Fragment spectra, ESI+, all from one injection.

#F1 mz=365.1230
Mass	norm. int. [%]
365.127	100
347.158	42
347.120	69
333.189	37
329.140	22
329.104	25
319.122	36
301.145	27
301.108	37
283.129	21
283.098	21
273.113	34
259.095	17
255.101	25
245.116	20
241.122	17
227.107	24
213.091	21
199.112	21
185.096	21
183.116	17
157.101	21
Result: No annotation. Elutes at 3.4 min.

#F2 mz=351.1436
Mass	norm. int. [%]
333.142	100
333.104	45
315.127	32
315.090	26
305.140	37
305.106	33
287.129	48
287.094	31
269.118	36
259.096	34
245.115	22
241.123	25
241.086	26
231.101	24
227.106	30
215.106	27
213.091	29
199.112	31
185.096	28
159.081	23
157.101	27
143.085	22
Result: Small ions: 143.085 C11H11+. Elutes at 3.4 min.

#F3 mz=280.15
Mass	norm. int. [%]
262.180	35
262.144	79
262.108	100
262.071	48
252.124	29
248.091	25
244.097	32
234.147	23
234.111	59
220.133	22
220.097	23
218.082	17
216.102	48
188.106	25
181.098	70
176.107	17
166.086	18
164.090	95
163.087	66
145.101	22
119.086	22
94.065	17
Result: Small ions: 94.065 C6H8N+. Elutes at 3.4 min.

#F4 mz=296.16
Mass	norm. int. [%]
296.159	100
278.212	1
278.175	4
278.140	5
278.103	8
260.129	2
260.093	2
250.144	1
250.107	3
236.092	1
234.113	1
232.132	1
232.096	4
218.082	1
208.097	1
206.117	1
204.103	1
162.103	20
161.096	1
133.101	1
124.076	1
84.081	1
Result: Small ions: 162.103 C9H12N3+, 124.076 C7H10NO+, 84.081 C5H10N+. Elutes at 3.5 min.

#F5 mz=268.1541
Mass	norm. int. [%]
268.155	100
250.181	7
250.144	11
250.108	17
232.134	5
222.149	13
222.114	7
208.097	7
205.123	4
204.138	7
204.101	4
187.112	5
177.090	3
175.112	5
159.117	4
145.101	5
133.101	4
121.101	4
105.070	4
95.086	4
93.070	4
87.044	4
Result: Small ions: 159.117 C12H15+, 121.101 C9H13+, 105.070 C8H9+, 95.086 C7H11+, 93.070 C7H9+, 87.044 C4H7O2+. Elutes at 3.5 min.

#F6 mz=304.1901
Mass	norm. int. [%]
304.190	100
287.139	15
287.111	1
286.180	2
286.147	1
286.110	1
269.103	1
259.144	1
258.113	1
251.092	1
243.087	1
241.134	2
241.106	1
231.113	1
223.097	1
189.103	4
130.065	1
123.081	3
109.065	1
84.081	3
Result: Small ions: 130.065 C9H8N+, 123.081 C8H11O+, 84.081 C5H10N+. Elutes at 3.5 min.

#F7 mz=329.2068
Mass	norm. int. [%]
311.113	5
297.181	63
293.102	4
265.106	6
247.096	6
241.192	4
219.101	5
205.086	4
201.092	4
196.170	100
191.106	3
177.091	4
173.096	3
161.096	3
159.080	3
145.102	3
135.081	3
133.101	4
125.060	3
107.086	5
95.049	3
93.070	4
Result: Unassigned. Elutes at 3.5 min.

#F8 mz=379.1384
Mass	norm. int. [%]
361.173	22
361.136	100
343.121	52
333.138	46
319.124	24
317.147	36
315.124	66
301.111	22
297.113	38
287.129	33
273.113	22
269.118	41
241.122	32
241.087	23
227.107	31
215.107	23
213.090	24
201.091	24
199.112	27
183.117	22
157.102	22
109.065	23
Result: Small ions: 109.065 C7H9O+. Elutes at 3.5 min.

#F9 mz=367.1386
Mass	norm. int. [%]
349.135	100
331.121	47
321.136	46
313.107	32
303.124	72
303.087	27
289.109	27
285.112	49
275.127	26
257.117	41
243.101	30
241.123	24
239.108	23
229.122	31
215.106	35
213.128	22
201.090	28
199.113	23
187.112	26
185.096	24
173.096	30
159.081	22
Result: Not annotated. Elutes at 3.5 min.

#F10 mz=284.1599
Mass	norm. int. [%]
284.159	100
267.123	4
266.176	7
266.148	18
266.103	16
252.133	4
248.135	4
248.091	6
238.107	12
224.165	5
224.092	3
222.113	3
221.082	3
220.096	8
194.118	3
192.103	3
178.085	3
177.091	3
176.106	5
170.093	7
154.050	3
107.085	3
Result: Small ions: 170.093 C7H12N3O2+, 154.050 C7H8NO3+, 107.085 C8H11+. Elutes at 3.5 min.

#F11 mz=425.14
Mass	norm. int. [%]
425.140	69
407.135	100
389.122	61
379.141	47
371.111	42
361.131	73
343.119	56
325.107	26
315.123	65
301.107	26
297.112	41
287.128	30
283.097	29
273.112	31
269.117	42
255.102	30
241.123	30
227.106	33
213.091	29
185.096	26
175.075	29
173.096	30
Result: Probably not a sample metabolite as such: calcium adduct ion, CaC15H31NO8S+. Confidence 0.70. Elutes at 3.6 min.

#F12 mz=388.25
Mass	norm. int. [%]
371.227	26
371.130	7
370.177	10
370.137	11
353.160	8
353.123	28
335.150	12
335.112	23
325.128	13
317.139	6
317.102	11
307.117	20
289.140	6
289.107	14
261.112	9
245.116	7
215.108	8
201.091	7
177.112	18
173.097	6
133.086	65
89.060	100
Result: Small ions: 89.060 C4H9O2+. Elutes at 3.6 min.

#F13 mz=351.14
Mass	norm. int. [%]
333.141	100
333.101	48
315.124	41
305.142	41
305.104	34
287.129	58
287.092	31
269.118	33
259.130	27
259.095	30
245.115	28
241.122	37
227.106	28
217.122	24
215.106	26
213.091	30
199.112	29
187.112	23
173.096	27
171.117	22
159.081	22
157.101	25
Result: Probably not a sample metabolite as such: calcium adduct ion, CaC18H28O2Cl+. Confidence 0.57. Elutes at 3.6 min.

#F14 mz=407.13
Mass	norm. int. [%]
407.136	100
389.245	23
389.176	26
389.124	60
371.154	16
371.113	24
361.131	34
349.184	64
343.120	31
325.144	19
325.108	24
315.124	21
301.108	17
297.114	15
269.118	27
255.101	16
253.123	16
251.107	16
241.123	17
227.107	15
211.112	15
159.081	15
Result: Probably not a sample metabolite as such: calcium adduct ion, CaC18H27N2O4S+. Confidence 0.73. Elutes at 3.6 min.

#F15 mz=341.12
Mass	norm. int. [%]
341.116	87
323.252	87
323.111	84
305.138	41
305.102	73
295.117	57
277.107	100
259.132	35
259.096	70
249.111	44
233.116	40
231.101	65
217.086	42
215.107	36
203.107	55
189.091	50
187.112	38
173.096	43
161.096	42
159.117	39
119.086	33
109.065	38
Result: Probably not a sample metabolite as such: calcium adduct ion, CaC14H25N2O3S+. Confidence 0.52. Elutes at 3.7 min.

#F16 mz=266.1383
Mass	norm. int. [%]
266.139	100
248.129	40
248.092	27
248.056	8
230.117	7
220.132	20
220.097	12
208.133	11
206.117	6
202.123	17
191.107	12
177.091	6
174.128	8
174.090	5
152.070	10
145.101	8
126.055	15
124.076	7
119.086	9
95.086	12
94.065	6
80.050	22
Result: Small ions: 174.128 C12H16N+, 126.055 C6H8NO2+, 124.076 C7H10NO+, 119.086 C9H11+, 95.086 C7H11+, 94.065 C6H8N+, 80.050 C5H6N+. Elutes at 3.7 min.

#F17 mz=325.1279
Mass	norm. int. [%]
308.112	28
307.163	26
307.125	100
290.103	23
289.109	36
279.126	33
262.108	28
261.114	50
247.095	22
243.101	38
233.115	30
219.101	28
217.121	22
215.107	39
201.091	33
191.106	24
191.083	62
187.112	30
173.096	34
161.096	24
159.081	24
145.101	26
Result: Unknown. Elutes at 3.7 min.

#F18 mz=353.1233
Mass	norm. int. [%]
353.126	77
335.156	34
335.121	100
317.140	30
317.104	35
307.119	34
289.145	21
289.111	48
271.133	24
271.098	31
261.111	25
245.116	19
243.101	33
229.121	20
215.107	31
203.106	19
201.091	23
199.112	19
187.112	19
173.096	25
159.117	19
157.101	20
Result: Small ions: 159.117 C12H15+. Elutes at 3.7 min.

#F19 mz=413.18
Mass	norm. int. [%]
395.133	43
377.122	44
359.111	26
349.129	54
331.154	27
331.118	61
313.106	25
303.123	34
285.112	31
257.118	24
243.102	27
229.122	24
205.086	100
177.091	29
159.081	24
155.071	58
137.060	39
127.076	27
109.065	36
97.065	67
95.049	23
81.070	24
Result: Small ions: 155.071 C8H11O3+, 127.076 C7H11O2+, 109.065 C7H9O+, 97.065 C6H9O+, 95.049 C6H7O+, 81.070 C6H9+. Elutes at 3.7 min.

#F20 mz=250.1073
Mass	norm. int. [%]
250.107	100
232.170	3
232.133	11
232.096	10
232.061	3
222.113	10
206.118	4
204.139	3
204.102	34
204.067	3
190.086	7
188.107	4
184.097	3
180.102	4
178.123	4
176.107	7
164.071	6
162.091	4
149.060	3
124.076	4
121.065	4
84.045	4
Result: Small ions: 124.076 C7H10NO+, 121.065 C8H9O+, 84.045 C4H6NO+. Elutes at 3.8 min.

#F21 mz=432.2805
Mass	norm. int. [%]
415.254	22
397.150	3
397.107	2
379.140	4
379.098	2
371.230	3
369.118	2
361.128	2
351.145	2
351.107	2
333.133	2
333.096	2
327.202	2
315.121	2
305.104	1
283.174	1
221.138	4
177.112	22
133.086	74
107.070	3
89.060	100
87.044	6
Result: Small ions: 89.060 C4H9O2+, 87.044 C4H7O2+. Elutes at 3.8 min.

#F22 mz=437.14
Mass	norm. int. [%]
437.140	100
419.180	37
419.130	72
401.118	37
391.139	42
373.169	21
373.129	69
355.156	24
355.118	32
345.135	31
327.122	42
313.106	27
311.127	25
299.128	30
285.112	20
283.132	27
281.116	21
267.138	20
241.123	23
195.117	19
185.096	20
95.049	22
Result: Small ions: 95.049 C6H7O+. Elutes at 3.9 min.

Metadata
Source given for the study: environmental samples
MS platform: Q Exactive
Study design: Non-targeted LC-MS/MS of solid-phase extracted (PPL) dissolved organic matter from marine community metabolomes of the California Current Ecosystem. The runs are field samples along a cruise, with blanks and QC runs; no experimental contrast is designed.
Sample: latitude and longitude as deposited: 34.85 N, 121.47 W; material: seawater dissolved organic matter; method: C18 reverse phase, positive ESI, Q Exactive; extract: PPL solid-phase extraction, methanol elution
Project: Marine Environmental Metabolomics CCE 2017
